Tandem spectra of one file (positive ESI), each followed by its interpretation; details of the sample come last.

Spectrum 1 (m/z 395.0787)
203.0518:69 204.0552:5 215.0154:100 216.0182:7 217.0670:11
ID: Losses from the precursor: C6H12O6 to 215.0154. Formula candidates: C18H19O8S+ 0.69. If right, neutral C18H18O8S, [M+H]+. If C18H19O8S+: fragments: 217.0670 C13H13OS+, 215.0154 C12H7O2S+, 203.0518 C12H11OS+. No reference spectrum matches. RT 0.3 min.

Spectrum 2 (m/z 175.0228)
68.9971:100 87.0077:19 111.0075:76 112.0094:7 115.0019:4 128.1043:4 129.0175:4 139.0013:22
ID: Composition C6H7O6+; not identified further. RT 0.3 min.
Annotated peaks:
68.9971 = C3HO2+ (loss of C3H6O4)
87.0077 = C3H3O3+ (loss of C3H4O3)
111.0075 = C5H3O3+ (loss of CH2O2 + H2O)
129.0175 = C5H5O4+ (loss of CH2O2)
Chance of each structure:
Citric acid, O=C(O)CC(O)(CC(=O)O)C(=O)O as [M+H-H2O]+, p=30%
Aconitic acid, O=C(O)C=C(CC(=O)O)C(=O)O as [M+H]+, p=11%
3,4-dihydroxyhexa-2,4-dienedioic acid, O=C(O)C=C(O)C(O)=CC(=O)O as [M+H]+, p=5%
something else, p=54%

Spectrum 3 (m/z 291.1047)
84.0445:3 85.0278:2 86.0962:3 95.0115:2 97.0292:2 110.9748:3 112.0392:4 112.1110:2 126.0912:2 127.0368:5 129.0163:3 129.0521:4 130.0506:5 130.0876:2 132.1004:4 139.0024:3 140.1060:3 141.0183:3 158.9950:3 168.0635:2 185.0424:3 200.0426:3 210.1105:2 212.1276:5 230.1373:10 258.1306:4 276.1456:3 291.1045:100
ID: Losses from the precursor: C3H9NO2 to 200.0426, C6H10O5 to 129.0521. Low-mass fragments fit 112.1110 C7H14N+, 112.0392 C5H6NO2+, 97.0292 C5H5O2+, 86.0962 C5H12N+, 84.0445 C4H6NO+. Formula: undetermined. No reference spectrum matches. RT 0.4 min.

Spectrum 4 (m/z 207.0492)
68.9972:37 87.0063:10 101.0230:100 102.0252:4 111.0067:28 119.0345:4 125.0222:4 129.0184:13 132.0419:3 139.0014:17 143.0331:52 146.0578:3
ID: Tentatively 2-hydroxy-2-(2-methoxy-2-oxoethyl)butanedioic acid, COC(=O)CC(O)(CC(=O)O)C(=O)O (C7H10O7, [M+H]+). RT 0.7 min.
Annotated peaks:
68.9972 = C3HO2+ (loss of C4H10O5)
87.0063 = C3H3O3+ (loss of C4H8O4)
101.0230 = C4H5O3+ (loss of C3H6O4)
111.0067 = C5H3O3+ (loss of C2H8O4)
119.0345 = C4H7O4+ (loss of C3H4O3)
125.0222 = C6H5O3+ (loss of CH6O4)
129.0184 = C5H5O4+ (loss of C2H6O3)
143.0331 = C6H7O4+ (loss of CH2O2 + H2O)
Chance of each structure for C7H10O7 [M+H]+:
2-hydroxy-2-(2-methoxy-2-oxoethyl)butanedioic acid, COC(=O)CC(O)(CC(=O)O)C(=O)O, p=55%
something else, p=45%

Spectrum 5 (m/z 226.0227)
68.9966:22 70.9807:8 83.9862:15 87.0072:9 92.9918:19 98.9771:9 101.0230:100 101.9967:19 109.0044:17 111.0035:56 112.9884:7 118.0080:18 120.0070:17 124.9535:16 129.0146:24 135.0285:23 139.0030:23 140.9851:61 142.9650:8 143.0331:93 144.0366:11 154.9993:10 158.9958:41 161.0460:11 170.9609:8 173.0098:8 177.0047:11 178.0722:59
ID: Low-mass fragments fit 87.0072 C3H3O3+. Formula: undetermined. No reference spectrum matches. RT 0.7 min.

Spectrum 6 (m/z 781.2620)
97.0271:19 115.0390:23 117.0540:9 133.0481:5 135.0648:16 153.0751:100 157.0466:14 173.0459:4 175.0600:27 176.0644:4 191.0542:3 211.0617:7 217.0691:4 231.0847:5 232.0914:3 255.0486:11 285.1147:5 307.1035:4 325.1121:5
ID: Best ion formula, uncertain: C29H49O24+. RT 0.9 min.
Annotated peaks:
97.0271 = C5H5O2+
115.0390 = C5H7O3+
117.0540 = C5H9O3+
133.0481 = C5H9O4+
135.0648 = C5H11O4+
153.0751 = C5H13O5+
175.0600 = C7H11O5+
231.0847 = C10H15O6+
255.0486 = C11H11O7+
285.1147 = C10H21O9+
307.1035 = C12H19O9+
325.1121 = C12H21O10+

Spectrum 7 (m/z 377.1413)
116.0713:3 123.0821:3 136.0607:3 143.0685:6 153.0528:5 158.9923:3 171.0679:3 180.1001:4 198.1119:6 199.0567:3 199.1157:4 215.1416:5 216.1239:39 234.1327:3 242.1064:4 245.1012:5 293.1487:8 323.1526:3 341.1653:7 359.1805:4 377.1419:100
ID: Losses from the precursor: HCl to 341.1653. Low-mass fragments fit 116.0713 C5H10NO2+. Formula: undetermined. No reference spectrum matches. RT 1.0 min.

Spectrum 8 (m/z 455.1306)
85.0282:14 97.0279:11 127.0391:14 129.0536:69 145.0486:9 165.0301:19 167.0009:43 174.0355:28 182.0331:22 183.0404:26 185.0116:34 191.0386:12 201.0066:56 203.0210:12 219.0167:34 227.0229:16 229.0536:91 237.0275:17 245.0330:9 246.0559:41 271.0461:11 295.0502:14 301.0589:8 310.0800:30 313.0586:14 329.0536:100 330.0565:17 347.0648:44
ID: Low-mass fragments fit 85.0282 C4H5O2+. Formula candidates: C16H27N2O11S+ 0.10. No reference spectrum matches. RT 1.4 min.

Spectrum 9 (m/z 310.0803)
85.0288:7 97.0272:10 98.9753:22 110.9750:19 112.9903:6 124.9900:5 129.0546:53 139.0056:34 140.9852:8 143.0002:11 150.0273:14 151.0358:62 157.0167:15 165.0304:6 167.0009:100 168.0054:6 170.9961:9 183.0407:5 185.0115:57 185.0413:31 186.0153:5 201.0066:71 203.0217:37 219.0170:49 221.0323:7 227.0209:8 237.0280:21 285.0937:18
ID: Losses from the precursor: C3H9NO2 to 219.0170. Low-mass fragments fit 85.0288 C4H5O2+. Formula: undetermined. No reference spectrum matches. RT 1.4 min.

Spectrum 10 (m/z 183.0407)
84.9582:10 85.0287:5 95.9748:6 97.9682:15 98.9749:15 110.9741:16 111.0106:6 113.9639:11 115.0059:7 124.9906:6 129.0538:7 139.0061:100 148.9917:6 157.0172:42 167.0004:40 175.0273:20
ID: Reads as calcium adduct ion (CaC4H12N2O2Na+). RT 1.4 min.

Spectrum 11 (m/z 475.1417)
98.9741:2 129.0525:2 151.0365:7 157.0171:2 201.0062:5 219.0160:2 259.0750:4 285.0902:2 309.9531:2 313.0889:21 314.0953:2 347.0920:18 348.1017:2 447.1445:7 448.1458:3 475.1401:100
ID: Likely formula C18H28O13 ([M+Na]+, ion C18H28NaO13+). RT 1.5 min.
Annotated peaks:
151.0365 = C6H8NaO3+
259.0750 = C18H11O2+
313.0889 = C12H18NaO8+ (loss of C6H10O5)
347.0920 = C12H20NaO10+ (loss of C6H8O3)
447.1445 = C17H28NaO12+ (loss of CO)
475.1401 = C18H28NaO13+ precursor
Chance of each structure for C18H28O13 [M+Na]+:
CC1=C(OC2OC(CO)C(OC3OC(CO)C(O)C(O)C3O)C(O)C2O)C(=O)C(C)O1, p=17%
something else, p=83%

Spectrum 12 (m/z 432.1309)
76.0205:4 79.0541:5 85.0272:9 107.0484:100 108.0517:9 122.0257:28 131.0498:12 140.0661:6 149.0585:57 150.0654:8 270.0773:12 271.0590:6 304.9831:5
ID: Losses from the precursor: C6H10O5 to 270.0773. Formula candidates: C18H26NO9S+ 0.13. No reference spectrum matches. RT 2.3 min.

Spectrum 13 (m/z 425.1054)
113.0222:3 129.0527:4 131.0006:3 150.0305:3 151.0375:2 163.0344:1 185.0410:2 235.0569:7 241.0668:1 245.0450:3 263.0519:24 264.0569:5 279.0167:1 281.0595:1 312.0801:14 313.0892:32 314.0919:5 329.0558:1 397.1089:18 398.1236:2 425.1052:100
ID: Likely formula C17H22O11 ([M+Na]+, ion C17H22NaO11+). RT 2.8 min.
Annotated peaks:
113.0222 = C5H5O3+
185.0410 = C6H10NaO5+
263.0519 = C11H12NaO6+ (loss of C6H10O5)
397.1089 = C16H22NaO10+ (loss of CO)
425.1052 = C17H22NaO11+ precursor

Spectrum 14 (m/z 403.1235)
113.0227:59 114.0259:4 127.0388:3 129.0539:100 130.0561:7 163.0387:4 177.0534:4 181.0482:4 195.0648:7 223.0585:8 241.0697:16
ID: Likely formula C17H22O11 ([M+H]+, ion C17H23O11+). RT 2.8 min.
Annotated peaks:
113.0227 = C5H5O3+
129.0539 = C6H9O3+
195.0648 = C10H11O4+
223.0585 = C11H11O5+ (loss of C6H12O6)
241.0697 = C11H13O6+ (loss of C6H10O5)

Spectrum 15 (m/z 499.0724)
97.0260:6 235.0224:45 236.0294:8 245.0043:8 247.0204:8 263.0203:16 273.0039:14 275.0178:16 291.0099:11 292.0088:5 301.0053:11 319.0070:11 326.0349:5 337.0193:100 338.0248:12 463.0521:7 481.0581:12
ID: Likely formula C20H18O15 ([M+H]+, ion C20H19O15+). RT 2.9 min.
Annotated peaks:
235.0224 = C11H7O6+
247.0204 = C12H7O6+
275.0178 = C13H7O7+
291.0099 = C13H7O8+
301.0053 = C7H9O13+ (loss of C13H10O2)
337.0193 = C14H9O10+ (loss of C6H10O5)
463.0521 = C20H15O13+ (loss of 2 H2O)
481.0581 = C20H17O14+ (loss of H2O)

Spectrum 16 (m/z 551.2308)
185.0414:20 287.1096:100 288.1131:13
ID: Best ion formula, uncertain: C22H40NaO14+. RT 3.0 min.
Annotated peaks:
185.0414 = C6H10NaO5+

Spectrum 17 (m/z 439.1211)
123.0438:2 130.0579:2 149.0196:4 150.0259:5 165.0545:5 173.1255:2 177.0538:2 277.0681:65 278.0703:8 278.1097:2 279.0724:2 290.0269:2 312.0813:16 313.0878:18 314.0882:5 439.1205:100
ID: Best ion formula, uncertain: C18H24NaO11+. RT 3.1 min.
Annotated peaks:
149.0196 = C6H6NaO3+
165.0545 = C9H9O3+
277.0681 = C12H14NaO6+ (loss of C6H10O5)
439.1205 = C18H24NaO11+ precursor

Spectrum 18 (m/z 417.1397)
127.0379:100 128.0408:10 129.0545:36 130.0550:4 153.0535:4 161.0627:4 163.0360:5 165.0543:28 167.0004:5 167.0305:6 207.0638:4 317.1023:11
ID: Best ion formula, uncertain: C18H25O11+. RT 3.1 min.
Annotated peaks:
127.0379 = C6H7O3+
129.0545 = C6H9O3+
153.0535 = C8H9O3+
165.0543 = C9H9O3+
207.0638 = C11H11O4+
317.1023 = C17H17O6+ (loss of CH8O5)

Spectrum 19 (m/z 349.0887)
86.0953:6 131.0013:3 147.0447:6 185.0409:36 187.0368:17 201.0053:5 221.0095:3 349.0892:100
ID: Losses from the precursor: C6H10O5 to 187.0368. Low-mass fragments fit 86.0953 C5H12N+. Formula candidates: C11H18N4O7P+ 0.09. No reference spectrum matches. RT 3.2 min.

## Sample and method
Source given for the study: food metagenome
MS platform: maXis
Preparation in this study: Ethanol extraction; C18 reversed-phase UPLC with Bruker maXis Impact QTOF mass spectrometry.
Material: food
Method: C18 RP-UPLC, Bruker maXis Impact QTOF
Extract: ethanol
Title: ONR - Human Diet - QTOF
Tags: food
